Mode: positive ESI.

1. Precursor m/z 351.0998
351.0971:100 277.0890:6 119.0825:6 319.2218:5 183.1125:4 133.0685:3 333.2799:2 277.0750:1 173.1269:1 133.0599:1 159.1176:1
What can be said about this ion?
The ion is C19H20KO4+. This ion alone may not settle the call. RT = 1.1 min

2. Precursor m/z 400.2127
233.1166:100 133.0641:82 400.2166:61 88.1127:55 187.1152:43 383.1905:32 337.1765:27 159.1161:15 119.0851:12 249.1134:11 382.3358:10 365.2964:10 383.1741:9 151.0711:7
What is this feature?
Low-mass fragments fit 159.1161 C12H15+, 119.0851 C9H11+, 88.1127 C5H14N+. RT = 1.1 min

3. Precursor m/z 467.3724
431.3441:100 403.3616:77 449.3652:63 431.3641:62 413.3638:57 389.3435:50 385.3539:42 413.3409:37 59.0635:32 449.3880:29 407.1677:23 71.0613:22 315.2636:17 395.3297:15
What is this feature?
Precursor loses 3 H2O to 413.3409. Low-mass fragments fit 71.0613 C3H7N2+. RT = 1.1 min

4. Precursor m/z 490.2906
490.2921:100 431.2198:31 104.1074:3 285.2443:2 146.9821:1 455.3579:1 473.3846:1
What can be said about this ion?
The ion is C22H46NNaO7P+. A better scan would help confirm this. RT = 1.1 min

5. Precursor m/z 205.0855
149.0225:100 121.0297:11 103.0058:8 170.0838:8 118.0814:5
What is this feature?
Tentatively Monobutyl phthalate, CCCCOC(=O)c1ccccc1C(=O)O (C12H14O4, [M+H-H2O]+). A better scan would help confirm this. RT = 1.1 min.
Candidates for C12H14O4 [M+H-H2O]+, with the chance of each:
- Monobutyl phthalate, CCCCOC(=O)c1ccccc1C(=O)O (51%)
- none of these (49%)

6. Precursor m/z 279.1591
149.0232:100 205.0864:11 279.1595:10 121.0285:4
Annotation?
Main product ions: 205.0864 C12H13O3+, 149.0232 C8H5O3+. Ion C16H23O4+, likely [M+H]+ of C16H22O4; structure open. RT = 1.1 min.
Candidates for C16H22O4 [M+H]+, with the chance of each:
- Octyl hydrogen phthalate, CCCCCCCCOC(=O)c1ccccc1C(=O)O (30%)
- Dibutyl phthalate, CCCCOC(=O)c1ccccc1C(=O)OCCCC (17%)
- Diisobutyl phthalate, CC(C)COC(=O)c1ccccc1C(=O)OCC(C)C (5%)
- Butyl isobutyl phthalate, CCCCOC(=O)c1ccccc1C(=O)OCC(C)C (4%)
- none of these (44%)

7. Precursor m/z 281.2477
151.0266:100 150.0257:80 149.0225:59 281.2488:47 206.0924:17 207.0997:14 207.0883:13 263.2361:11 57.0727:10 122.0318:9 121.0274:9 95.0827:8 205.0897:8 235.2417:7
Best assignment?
Best ion formula, uncertain: C18H33O2+. This ion alone may not settle the call. Some main peaks are unassigned, so the spectrum may be mixed. RT = 1.1 min

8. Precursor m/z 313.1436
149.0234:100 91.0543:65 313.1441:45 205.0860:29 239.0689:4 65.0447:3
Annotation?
Fragment formulas: 205.0860 C12H13O3+, 149.0234 C8H5O3+, 91.0543 C7H7+. Likely Benzyl butyl phthalate, CCCCOC(=O)c1ccccc1C(=O)OCc1ccccc1 or a close isomer (C19H20O4, [M+H]+). RT = 1.1 min.
Candidates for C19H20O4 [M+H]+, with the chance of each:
- Benzyl butyl phthalate, CCCCOC(=O)c1ccccc1C(=O)OCc1ccccc1 (45%)
- none of these (55%)

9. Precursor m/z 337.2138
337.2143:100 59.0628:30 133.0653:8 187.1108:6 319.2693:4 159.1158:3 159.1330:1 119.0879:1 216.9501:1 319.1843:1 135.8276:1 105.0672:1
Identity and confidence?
Best ion formula, uncertain: C18H34KO3+. This ion alone may not settle the call. RT = 1.1 min

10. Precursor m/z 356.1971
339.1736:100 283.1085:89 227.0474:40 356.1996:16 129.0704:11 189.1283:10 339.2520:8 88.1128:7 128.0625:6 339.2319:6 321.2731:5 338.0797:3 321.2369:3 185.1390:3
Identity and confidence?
Low-mass fragments fit 129.0704 C10H9+, 88.1128 C5H14N+. RT = 1.1 min

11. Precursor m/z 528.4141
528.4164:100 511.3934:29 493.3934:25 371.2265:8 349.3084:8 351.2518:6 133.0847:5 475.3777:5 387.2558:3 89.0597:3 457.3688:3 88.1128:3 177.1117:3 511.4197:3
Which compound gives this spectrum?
Low-mass fragments fit 89.0597 C4H9O2+, 88.1128 C5H14N+. RT = 1.1 min

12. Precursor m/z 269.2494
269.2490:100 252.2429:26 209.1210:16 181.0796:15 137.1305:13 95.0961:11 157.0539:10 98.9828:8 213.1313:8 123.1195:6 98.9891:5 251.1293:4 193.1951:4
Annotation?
Best ion formula, uncertain: C17H33O2+. A better scan would help confirm this. RT = 1.1 min

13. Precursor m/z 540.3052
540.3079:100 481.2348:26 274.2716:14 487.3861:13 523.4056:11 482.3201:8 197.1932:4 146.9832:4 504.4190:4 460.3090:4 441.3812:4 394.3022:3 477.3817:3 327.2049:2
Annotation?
The ion is C26H48NNaO7P+. This ion alone may not settle the call. RT = 1.2 min

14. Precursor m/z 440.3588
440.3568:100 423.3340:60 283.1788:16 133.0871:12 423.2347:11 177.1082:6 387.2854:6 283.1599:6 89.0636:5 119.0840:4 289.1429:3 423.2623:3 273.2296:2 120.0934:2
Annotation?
Ion C22H50NO7+, likely [M+NH4]+ of C22H46O7; structure open. Likely class: Organooxygen compounds. A better scan would help confirm this. RT = 1.2 min.
Candidates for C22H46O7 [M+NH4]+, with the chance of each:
- CCCCCCCCCCOCCOCCOCCOCCOCCOCCO (43%)
- CCCCCC(CCC)COCCOCCOCCOCCOCCOCCO (4%)
- CCCCCCCC(C)COCCOCCOCCOCCOCCOCCO (3%)
- CC(C)CCCCCCCOCCOCCOCCOCCOCCOCCO (3%)
- none of these (47%)

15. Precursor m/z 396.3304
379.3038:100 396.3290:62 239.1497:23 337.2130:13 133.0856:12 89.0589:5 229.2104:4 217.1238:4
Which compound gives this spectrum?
Formula candidates: C24H46NOS+ (38% of fragment height). Precursor loses NH3 to 379.3038. RT = 1.2 min

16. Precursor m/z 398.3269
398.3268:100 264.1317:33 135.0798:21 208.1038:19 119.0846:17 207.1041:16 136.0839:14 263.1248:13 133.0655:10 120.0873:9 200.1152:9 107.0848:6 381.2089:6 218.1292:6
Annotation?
Best ion formula, uncertain: C23H44NO4+. RT = 1.2 min

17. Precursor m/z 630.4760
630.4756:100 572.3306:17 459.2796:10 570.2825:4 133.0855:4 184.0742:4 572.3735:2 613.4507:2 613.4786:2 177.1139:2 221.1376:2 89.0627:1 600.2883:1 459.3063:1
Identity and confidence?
Assigned ions: 613.4507 C31H65O11+, 459.2796 C20H43O11+, 221.1376 C10H21O5+, 133.0855 C6H13O3+. Ion C31H68NO11+, likely [M+NH4]+ of C31H64O11; structure open. RT = 1.3 min

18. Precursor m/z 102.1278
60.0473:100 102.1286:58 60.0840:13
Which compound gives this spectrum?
Best ion formula, uncertain: C6H16N+. May be an in-source fragment. RT = 1.3 min

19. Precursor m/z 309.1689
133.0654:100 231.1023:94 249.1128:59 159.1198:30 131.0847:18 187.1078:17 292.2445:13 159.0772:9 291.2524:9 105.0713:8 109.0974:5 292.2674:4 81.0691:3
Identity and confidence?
Fragments: 249.1128 C14H17O4+, 231.1023 C14H15O3+, 133.0654 C9H9O+, 131.0847 C10H11+. Ion C17H25O5+, likely [M+H]+ of C17H24O5; structure open. RT = 1.3 min

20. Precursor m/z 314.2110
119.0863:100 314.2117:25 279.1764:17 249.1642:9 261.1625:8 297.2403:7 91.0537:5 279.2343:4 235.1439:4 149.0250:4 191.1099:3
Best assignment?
Best ion formula, uncertain: C18H29NNaO2+. This ion alone may not settle the call. RT = 1.3 min

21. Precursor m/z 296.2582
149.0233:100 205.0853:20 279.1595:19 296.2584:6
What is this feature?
Best ion formula, uncertain: C18H34NO2+. This ion alone may not settle the call. Some main peaks are unassigned, so the spectrum may be mixed. RT = 1.5 min

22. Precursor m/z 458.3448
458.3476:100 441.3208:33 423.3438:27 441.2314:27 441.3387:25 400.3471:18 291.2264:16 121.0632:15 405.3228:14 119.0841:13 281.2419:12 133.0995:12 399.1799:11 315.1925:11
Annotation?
Best ion formula, uncertain: C25H48NO6+. A better scan would help confirm this. RT = 1.5 min

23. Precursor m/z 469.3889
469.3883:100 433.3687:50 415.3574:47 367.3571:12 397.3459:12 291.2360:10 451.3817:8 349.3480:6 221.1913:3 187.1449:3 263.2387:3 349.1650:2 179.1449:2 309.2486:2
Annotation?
Main product ions: 433.3687 C28H49O3+, 415.3574 C28H47O2+, 367.3571 C24H47O2+. Ion C28H53O5+, likely [M+H]+ of C28H52O5; structure open. RT = 1.5 min

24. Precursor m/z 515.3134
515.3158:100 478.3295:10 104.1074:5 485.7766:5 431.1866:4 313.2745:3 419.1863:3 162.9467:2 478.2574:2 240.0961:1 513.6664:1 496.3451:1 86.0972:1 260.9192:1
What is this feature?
Low-mass fragments fit 104.1074 C5H14NO+, 86.0972 C5H12N+. Often a marker: 104.1074 (choline); isomers are possible. RT = 1.6 min

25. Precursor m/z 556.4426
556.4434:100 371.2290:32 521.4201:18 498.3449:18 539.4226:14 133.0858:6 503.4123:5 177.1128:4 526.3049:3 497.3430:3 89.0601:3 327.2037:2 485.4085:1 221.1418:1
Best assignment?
Assigned ions: 371.2290 C16H35O9+, 177.1128 C8H17O4+, 133.0858 C6H13O3+, 89.0601 C4H9O2+. [M+NH4]+ of C28H58O9; a weak lead is Octaethylene glycol monododecyl ether, CCCCCCCCCCCCOCCOCCOCCOCCOCCOCCOCCOCCO or something close to it. RT = 1.6 min

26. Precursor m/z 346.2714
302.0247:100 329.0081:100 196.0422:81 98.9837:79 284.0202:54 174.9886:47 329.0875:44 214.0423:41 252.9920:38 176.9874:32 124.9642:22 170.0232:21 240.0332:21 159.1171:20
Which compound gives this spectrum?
Unknown. RT = 1.7 min

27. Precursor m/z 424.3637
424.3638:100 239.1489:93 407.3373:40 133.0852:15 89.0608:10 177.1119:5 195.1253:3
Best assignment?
Peaks explained: 407.3373 C22H47O6+, 239.1489 C10H23O6+. Likely Laureth-5, CCCCCCCCCCCCOCCOCCOCCOCCOCCO or a close isomer (C22H46O6, [M+NH4]+). RT = 1.7 min.
Candidates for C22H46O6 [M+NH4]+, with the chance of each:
- Laureth-5, CCCCCCCCCCCCOCCOCCOCCOCCOCCO (78%)
- CCCCCCCCCCC(C)OCCOCCOCCOCCOCCO (4%)
- none of these (18%)

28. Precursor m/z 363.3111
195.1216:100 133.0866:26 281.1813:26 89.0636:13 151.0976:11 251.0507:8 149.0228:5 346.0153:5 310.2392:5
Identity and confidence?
The ion is C20H43O5+. A better scan would help confirm this. RT = 1.8 min

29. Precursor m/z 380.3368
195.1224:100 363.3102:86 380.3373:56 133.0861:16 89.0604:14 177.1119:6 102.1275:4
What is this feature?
Fragment formulas: 363.3102 C20H43O5+, 195.1224 C8H19O5+. Likely 3,6,9,12-Tetraoxatetracosan-1-ol, CCCCCCCCCCCCOCCOCCOCCOCCO or a close isomer (C20H42O5, [M+NH4]+). RT = 1.8 min.
Candidates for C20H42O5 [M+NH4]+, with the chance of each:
- 3,6,9,12-Tetraoxatetracosan-1-ol, CCCCCCCCCCCCOCCOCCOCCOCCO (79%)
- 2-[2-[2-[2-(3-methylundecoxy)ethoxy]ethoxy]ethoxy]ethanol, CCCCCCCCC(C)CCOCCOCCOCCOCCO (4%)
- none of these (17%)

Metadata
Run details: run type: pooled QC
Data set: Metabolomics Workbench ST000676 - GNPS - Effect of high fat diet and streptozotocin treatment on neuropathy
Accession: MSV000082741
